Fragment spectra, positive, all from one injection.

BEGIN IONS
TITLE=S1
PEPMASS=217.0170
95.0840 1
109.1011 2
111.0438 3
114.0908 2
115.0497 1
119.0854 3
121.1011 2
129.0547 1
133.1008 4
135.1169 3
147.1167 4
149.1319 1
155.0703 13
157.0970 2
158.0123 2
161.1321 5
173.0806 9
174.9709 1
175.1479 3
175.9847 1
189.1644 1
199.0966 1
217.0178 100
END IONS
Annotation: Small ions: 129.0547 C6H9O3+, 111.0438 C6H7O2+. RT = 18.0 min

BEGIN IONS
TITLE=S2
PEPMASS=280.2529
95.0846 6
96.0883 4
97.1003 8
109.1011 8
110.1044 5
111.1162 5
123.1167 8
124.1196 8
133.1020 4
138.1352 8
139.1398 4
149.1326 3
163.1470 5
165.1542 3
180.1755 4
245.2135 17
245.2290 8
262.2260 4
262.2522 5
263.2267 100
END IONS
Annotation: Neutral losses: NH3 to 263.2267. RT = 18.8 min

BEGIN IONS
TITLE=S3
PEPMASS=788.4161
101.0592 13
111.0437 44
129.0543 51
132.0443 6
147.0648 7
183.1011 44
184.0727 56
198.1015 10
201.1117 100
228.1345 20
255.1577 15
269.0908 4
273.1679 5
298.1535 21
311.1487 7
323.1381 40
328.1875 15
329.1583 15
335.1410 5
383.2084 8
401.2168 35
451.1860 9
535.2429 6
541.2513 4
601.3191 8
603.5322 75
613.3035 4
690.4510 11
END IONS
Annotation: Small ions: 147.0648 C6H11O4+, 129.0543 C6H9O3+, 111.0437 C6H7O2+, 101.0592 C5H9O2+. RT = 16.4 min

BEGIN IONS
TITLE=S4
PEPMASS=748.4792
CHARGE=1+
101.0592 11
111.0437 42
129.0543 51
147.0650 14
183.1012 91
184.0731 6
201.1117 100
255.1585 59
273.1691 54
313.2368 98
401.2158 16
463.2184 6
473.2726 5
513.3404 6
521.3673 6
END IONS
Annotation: Likely formula C38H66O13 ([M+NH4]+, ion C38H70NO13+). Confidence 0.84. RT = 18.8 min.
Assigned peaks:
  101.0592 C5H9O2+
  111.0437 C6H7O2+
  129.0543 C6H9O3+
  147.0650 C6H11O4+
  183.1012 C10H15O3+
  201.1117 C10H17O4+
  255.1585 C14H23O4+
  273.1691 C14H25O5+
  313.2368 C18H33O4+
  401.2158 C20H33O8+
  463.2184 C21H35O11+
  473.2726 C24H41O9+
  513.3404 C28H49O8+
  521.3673 C27H53O9+

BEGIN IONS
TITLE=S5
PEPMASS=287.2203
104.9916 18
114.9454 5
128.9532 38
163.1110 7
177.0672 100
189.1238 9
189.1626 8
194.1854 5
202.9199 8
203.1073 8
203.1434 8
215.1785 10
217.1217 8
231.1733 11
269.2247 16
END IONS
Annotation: Best ion formula, uncertain: C16H31O4+. This scan alone may not settle the call. RT = 17.6 min

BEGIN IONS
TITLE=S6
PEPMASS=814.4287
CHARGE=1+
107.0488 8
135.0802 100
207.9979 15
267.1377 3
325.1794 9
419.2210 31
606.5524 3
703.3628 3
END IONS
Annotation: Likely CC(C)(c1ccc(O)cc1)c1ccc(OCC(O)COc2ccc(C(C)(C)c3ccc(OCC(O)COc4ccc(C(C)(C)c5ccc(O)cc5)cc4)cc3)cc2)cc1 (C51H56O8, [M+NH4]+). Likely class: Benzene and substituted derivatives. Confidence 0.71. RT = 17.4 min.
Assigned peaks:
  107.0488 C7H7O+
  135.0802 C9H11O+ (piece *C(C)(C)c1ccc(O)cc1)
  325.1794 C21H25O3+
  419.2210 C27H31O4+
Candidates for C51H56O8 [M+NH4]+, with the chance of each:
  0.71 CC(C)(c1ccc(O)cc1)c1ccc(OCC(O)COc2ccc(C(C)(C)c3ccc(OCC(O)COc4ccc(C(C)(C)c5ccc(O)cc5)cc4)cc3)cc2)cc1
  0.29 none of these

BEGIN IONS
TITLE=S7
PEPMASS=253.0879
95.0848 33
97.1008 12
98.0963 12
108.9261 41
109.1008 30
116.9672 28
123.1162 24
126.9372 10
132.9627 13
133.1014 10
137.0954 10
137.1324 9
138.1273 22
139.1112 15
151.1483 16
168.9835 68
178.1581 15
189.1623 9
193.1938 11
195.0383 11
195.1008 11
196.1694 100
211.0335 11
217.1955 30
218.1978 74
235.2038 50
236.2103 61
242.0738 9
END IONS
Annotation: Small ions: 139.1112 C9H15O+, 133.1014 C10H13+, 123.1162 C9H15+, 109.1008 C8H13+, 97.1008 C7H13+, 95.0848 C7H11+. RT = 19.0 min

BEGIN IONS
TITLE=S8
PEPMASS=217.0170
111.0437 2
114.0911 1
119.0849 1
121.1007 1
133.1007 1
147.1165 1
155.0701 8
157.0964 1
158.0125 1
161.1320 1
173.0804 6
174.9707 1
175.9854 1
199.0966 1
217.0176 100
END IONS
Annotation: Small ions: 111.0437 C6H7O2+. RT = 19.0 min

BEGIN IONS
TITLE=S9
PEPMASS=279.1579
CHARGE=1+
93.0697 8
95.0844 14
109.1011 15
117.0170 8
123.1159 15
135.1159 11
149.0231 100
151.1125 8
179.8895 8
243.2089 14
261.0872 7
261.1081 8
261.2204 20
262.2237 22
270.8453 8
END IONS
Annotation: [M+H]+ of C16H22O4; a weak lead is Dibutyl phthalate, CCCCOC(=O)c1ccccc1C(=O)OCCCC or something close to it. Likely class: Benzene and substituted derivatives. Confidence 0.55. RT = 17.5 min.
Assigned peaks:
  93.0697 C7H9+
  95.0844 C7H11+
  109.1011 C8H13+
  123.1159 C9H15+
  135.1159 C10H15+
  149.0231 C8H5O3+
Candidates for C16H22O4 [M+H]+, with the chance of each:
  0.13 Dibutyl phthalate, CCCCOC(=O)c1ccccc1C(=O)OCCCC
  0.04 Diisobutyl phthalate, CC(C)COC(=O)c1ccccc1C(=O)OCC(C)C
  0.83 none of these

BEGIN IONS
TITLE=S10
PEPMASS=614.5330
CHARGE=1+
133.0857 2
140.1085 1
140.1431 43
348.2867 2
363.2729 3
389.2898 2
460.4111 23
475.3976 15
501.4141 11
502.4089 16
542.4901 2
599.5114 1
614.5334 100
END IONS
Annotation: Likely inorganic or metal-containing ion. This scan alone may not settle the call. Confidence 0.78. RT = 20.1 min

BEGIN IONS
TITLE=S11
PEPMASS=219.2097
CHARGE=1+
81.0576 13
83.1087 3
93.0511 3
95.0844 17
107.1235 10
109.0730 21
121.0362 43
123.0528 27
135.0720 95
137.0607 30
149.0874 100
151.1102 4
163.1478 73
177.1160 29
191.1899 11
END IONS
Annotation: The ion is C16H27+. This scan alone may not settle the call. Much of the strong signal is not assigned to this ion. RT = 19.7 min

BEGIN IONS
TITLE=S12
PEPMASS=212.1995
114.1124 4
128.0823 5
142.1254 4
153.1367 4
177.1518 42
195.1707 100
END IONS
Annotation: Best ion formula, uncertain: C13H26NO+. RT = 20.0 min

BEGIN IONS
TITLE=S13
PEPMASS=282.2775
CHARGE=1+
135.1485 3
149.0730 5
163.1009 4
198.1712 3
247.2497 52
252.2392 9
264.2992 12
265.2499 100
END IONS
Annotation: Best ion formula, uncertain: C18H36NO+. RT = 19.0 min

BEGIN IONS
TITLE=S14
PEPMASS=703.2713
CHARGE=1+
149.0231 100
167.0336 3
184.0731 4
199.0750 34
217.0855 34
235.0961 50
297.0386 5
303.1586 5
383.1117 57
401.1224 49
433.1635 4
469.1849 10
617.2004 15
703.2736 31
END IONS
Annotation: Formula candidates: C39H43O12+ (98% of fragment height). If right, neutral C39H42O12, [M+H]+. If C39H43O12+: main product ions: 617.2004 C34H33O11+, 469.1849 C26H29O8+, 433.1635 C26H25O6+, 401.1224 C21H21O8+, 383.1117 C21H19O7+, 303.1586 C18H23O4+, 297.0386 C16H9O6+, 235.0961 C13H15O4+, 217.0855 C13H13O3+, 199.0750 C13H11O2+, 149.0231 C8H5O3+. RT = 19.5 min

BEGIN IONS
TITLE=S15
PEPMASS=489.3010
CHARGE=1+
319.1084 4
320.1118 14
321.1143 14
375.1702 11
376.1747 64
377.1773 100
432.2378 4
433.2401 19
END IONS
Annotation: Best ion formula, uncertain: C29H44O4P+. The selected precursor is its M+2 isotope peak. RT = 16.1 min

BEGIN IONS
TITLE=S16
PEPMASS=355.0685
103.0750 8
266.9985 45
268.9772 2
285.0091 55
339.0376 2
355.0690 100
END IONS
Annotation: Likely siloxane background ion. Confidence 0.95. RT = 16.7 min

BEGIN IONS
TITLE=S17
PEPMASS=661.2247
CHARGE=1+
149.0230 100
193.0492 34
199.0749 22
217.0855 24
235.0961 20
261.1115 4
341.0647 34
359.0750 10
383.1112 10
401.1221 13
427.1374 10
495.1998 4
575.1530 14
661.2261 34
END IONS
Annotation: Best ion formula, uncertain: C36H37O12+. Confidence 0.72. RT = 16.5 min.
Assigned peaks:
  149.0230 C8H5O3+
  193.0492 C10H9O4+
  199.0749 C13H11O2+
  217.0855 C13H13O3+
  235.0961 C13H15O4+
  261.1115 C15H17O4+
  341.0647 C18H13O7+
  359.0750 C18H15O8+
  383.1112 C21H19O7+
  401.1221 C21H21O8+
  427.1374 C23H23O8+
  575.1530 C31H27O11+ loss of C5H10O
  661.2261 precursor
Candidates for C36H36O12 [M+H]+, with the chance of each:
  0.15 CC1(C)COC(=O)c2ccccc2C(=O)OCCOC(=O)c2ccccc2C(=O)OCC(C)(C)COC(=O)c2ccccc2C(=O)OC1 (in silico)
  0.85 none of these

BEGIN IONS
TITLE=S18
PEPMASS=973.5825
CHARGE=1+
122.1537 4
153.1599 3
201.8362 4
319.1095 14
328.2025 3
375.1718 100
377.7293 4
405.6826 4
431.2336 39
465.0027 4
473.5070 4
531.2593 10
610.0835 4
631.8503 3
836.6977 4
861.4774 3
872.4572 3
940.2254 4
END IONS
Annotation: Best ion formula, uncertain: C58H87O8P2+. Confidence 0.83. RT = 16.1 min.
Assigned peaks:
  319.1095 C17H20O4P+
  375.1718 C21H28O4P+
  431.2336 C25H36O4P+
Candidates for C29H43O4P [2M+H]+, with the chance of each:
  0.30 CC(C)(C)c1cc2c(c(C(C)(C)C)c1)OP(=O)(O)Oc1c(cc(C(C)(C)C)cc1C(C)(C)C)C2
  0.70 none of these

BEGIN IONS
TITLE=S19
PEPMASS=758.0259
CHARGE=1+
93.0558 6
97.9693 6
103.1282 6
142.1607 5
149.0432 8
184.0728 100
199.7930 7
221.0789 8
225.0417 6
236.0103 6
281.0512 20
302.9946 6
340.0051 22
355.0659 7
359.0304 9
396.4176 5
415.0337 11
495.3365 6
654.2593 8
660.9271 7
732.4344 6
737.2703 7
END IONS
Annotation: Likely siloxane background ion. Confidence 0.95. RT = 18.0 min

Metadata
Organism or sample type: Homo sapiens
Instrument: LTQ Orbitrap Velos
Method: lipidomics, positive mode
Time: 7 hours
Treatment: MERS-CoV expressing RFP infection
Material: Calu-3 2B4 cells
Dataset: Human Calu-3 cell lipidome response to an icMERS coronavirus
